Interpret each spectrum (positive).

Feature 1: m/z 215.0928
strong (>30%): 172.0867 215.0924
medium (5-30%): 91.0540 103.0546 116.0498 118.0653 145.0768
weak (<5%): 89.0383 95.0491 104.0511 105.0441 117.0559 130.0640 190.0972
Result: Tentative composition C11H11N4O+. Eluted at 6.0 min.
Fragment ions: 215.0924 = C11H11N4O+ precursor | 172.0867 = C10H10N3+ (HNCO lost) | 145.0768 = C9H9N2+ (C2H2N2O lost) | 118.0653 = C8H8N+ (C3H3N3O lost) | 116.0498 = C8H6N+ (C3H5N3O lost) | 105.0441 = C6H5N2+ | 103.0546 = C8H7+ | 95.0491 = C6H7O+ | 91.0540 = C7H7+ | 89.0383 = C7H5+

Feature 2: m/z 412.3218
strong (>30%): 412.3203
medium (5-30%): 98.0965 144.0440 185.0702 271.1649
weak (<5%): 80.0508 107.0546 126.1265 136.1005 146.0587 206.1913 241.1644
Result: Ion formula C27H42NO2+; adduct and structure open. This scan alone may not settle the call. Eluted at 6.0 min.
Fragment ions: 412.3203 = C27H42NO2+ precursor | 206.1913 = C14H24N+ | 144.0440 = C9H6NO+ | 98.0965 = C6H12N+

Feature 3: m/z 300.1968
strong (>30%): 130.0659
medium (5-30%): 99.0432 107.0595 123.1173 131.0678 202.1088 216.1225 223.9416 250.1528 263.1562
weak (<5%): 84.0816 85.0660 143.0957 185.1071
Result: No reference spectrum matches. Tentative formulas, best first: C19H26NO2+, score 0.27. By mass alone: 130.0659 C9H8N+, 123.1173 C9H15+. Often a marker: 130.0659 (indole methylene); isomers are possible. Eluted at 6.0 min.

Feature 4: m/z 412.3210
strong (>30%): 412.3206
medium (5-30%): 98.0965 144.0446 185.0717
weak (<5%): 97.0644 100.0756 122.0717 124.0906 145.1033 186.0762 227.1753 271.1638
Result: Ion formula C27H42NO2+; adduct and structure open. This scan alone may not settle the call. Eluted at 6.1 min.
Fragment ions: 412.3206 = C27H42NO2+ precursor | 144.0446 = C9H6NO+ | 122.0717 = C8H10O+• | 100.0756 = C5H10NO+ | 98.0965 = C6H12N+ | 97.0644 = C6H9O+

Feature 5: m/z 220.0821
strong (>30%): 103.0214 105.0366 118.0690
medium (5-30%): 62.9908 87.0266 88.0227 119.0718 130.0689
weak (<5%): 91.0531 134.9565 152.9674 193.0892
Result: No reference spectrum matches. Tentative formulas, best first: C9H18NOS2+, score 0.75. If right, neutral C9H17NOS2, [M+H]+. Under C9H18NOS2+: fragment formulas: 130.0689 C6H12NS+, 118.0690 C5H12NS+, 105.0366 C4H9OS+, 103.0214 C4H7OS+, 87.0266 C4H7S+, 62.9908 CH3OS+. Eluted at 6.1 min.

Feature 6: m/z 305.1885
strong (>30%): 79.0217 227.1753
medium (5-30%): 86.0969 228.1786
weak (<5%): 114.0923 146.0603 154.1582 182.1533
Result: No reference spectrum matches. Tentative formulas, best first: C14H29N2O3S+, score 0.45. By mass alone: 86.0969 C5H12N+. Eluted at 6.1 min.

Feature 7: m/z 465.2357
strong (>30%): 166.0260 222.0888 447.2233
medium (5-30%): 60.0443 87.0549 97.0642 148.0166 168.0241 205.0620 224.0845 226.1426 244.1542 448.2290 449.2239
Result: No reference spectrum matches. Tentative formulas, best first: C20H38N2O8P+, score 0.13. By mass alone: 87.0549 C3H7N2O+, 60.0443 C2H6NO+. Eluted at 6.1 min.

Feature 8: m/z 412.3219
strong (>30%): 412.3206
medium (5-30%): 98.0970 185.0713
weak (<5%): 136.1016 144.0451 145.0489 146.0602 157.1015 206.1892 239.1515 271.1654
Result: Ion formula C27H42NO2+; adduct and structure open. This scan alone may not settle the call. Eluted at 6.0 min.
Fragment ions: 412.3206 = C27H42NO2+ precursor | 206.1892 = C14H24N+ | 157.1015 = C12H13+ | 146.0602 = C9H8NO+ | 144.0451 = C9H6NO+ | 98.0970 = C6H12N+

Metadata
Species: Streptomyces sp. BRA-346
Instrument: ESI-qQTOF Impact II
Sample: medium: A1 medium; treatment: sodium butyrate; dose: 50 uM
Title: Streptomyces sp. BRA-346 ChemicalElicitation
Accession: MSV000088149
